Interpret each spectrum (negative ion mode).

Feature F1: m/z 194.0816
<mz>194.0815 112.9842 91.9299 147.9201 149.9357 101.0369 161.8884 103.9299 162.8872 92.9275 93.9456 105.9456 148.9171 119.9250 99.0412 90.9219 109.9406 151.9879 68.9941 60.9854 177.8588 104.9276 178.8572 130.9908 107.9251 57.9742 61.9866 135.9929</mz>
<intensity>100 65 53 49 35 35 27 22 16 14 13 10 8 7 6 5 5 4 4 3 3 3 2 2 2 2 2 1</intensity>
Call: Reads as inorganic or metal-containing ion. The spectrum may be mixed. Retention time: 1684 s. Collision energy 21.5.

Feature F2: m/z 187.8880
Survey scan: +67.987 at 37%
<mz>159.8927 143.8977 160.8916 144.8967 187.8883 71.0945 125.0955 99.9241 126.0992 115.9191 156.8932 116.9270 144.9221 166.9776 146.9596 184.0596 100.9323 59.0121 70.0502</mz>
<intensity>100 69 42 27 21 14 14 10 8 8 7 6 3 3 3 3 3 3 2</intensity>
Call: Reads as inorganic or metal-containing ion. Retention time: 1684 s. Collision energy 21.5.

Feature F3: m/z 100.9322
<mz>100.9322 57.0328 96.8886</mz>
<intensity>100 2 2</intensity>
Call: Reads as inorganic or metal-containing ion. This scan alone may not settle the call. Retention time: 1685 s. Collision energy 21.5.

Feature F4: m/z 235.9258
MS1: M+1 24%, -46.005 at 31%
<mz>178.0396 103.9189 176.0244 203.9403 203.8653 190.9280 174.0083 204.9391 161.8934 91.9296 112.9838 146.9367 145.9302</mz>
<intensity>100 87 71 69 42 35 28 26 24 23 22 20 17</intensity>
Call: Reads as inorganic or metal-containing ion. Retention time: 1686 s. Collision energy 21.5.

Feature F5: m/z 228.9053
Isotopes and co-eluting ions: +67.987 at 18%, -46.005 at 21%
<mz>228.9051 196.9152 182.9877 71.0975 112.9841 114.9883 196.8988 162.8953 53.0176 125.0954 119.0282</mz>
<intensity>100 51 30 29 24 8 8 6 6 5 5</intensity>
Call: Reads as inorganic or metal-containing ion. Retention time: 1686 s. Collision energy 21.5.

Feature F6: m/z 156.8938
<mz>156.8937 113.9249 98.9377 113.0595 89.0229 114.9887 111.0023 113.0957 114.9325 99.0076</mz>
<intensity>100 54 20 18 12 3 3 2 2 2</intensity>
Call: Reads as inorganic or metal-containing ion. The spectrum may be mixed. Retention time: 1686 s. Collision energy 21.5.

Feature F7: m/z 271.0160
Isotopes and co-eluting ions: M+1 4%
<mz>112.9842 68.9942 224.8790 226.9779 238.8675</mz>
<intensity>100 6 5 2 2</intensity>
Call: Reads as inorganic or metal-containing ion. Retention time: 1687 s. Collision energy 21.5.

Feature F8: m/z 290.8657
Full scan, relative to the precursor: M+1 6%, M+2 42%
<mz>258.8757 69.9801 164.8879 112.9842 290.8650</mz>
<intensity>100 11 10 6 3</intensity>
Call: Reads as inorganic or metal-containing ion. This scan alone may not settle the call. Retention time: 1687 s. Collision energy 21.5.

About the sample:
Sample origin: Solanum lycopersicum
Mass spectrometer: Thermo Q Exactive Plus Orbitrap
Preparation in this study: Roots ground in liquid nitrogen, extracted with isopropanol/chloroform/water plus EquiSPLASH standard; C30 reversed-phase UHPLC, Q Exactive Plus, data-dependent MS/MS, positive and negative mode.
This injection: strain: Moneymaker; extract: isopropanol/chloroform/methanol lipid extraction; method: C30 reversed phase, negative mode; treatment: hypoxia (48 h waterlogging); material: roots
Study: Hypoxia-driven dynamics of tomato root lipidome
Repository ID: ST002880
